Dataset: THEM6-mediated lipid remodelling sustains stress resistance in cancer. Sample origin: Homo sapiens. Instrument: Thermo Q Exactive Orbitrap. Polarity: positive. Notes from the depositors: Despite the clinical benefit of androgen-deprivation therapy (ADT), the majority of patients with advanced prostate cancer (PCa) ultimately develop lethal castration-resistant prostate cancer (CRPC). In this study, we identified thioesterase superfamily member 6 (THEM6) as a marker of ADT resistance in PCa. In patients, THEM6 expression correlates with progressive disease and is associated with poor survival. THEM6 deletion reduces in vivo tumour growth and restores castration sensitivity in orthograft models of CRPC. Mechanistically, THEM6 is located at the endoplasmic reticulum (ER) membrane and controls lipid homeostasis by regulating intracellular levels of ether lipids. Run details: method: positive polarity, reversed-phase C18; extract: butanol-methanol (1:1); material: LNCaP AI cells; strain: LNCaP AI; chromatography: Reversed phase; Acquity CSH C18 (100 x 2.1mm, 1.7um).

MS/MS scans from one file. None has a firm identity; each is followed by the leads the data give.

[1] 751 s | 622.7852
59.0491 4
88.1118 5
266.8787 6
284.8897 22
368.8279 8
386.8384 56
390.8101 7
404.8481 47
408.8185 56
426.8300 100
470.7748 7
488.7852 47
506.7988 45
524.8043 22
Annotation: Likely inorganic or metal-containing ion.

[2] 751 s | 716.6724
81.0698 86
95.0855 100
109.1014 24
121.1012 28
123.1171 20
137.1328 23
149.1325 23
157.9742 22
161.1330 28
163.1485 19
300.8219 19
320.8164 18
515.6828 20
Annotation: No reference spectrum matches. Candidate ion formulas, none certain: C50H86NO+ (75% of fragment height). If right, neutral C50H82O, [M+NH4]+. Assuming C50H86NO+: assigned ions: 163.1485 C12H19+, 161.1330 C12H17+, 149.1325 C11H17+, 137.1328 C10H17+, 123.1171 C9H15+, 121.1012 C9H13+, 109.1014 C8H13+, 95.0855 C7H11+, 81.0698 C6H9+.

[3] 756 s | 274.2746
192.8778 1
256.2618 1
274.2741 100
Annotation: Tentative composition C16H36NO2+. This scan alone may not settle the call.

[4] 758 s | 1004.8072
184.0735 100 C5H15NO4P+
597.4482 4 C31H66O8P+
636.0758 4
Annotation: C60H111NO8P+; most likely C60H110NO8P as [M+H]+. No structure assigned.

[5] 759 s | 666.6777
191.8515 8
298.3108 12 C19H40NO+
348.4225 10
648.6649 100 C43H86NO2+ (H2O lost)
Annotation: Probably Cer 43:0;O2, C43H87NO3, as [M+H]+.

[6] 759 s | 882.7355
81.0699 6 C6H9+
95.0857 6 C7H11+
109.1016 4 C8H13+
149.1319 4 C11H17+
197.0809 100 C10H13O4+ (*Cc1c(C)c(O)c(OC)c(OC)c1O)
Annotation: [M+NH4]+ of C59H92O4, probably Ubiquinol, COc1c(O)c(C)c(CC=C(C)CCC=C(C)CCC=C(C)CCC=C(C)CCC=C(C)CCC=C(C)CCC=C(C)CCC=C(C)CCC=C(C)CCC=C(C)C)c(O)c1OC. Likely class: Prenol lipids.
Chance of each structure for C59H92O4 [M+NH4]+: Ubiquinol, COc1c(O)c(C)c(CC=C(C)CCC=C(C)CCC=C(C)CCC=C(C)CCC=C(C)CCC=C(C)CCC=C(C)CCC=C(C)CCC=C(C)CCC=C(C)C)c(O)c1OC: 0.74; not listed: 0.26

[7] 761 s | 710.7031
60.0447 34 C2H6NO+
90.8784 8
118.9273 8
123.8477 8
328.3221 10 C20H42NO2+
415.2780 9
538.8046 10
692.6923 100 C45H90NO3+ (H2O lost)
Annotation: Probably Cer 45:0;O3, C45H91NO4, as [M+H]+.

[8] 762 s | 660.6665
264.2680 19 C18H34N+
280.3004 12 C19H38N+
292.3000 100 C20H38N+
310.3096 16 C20H40NO+
660.6631 5 precursor
Annotation: Probably Cer 44:1;O2, C44H87NO3, as [M+H-H2O]+.
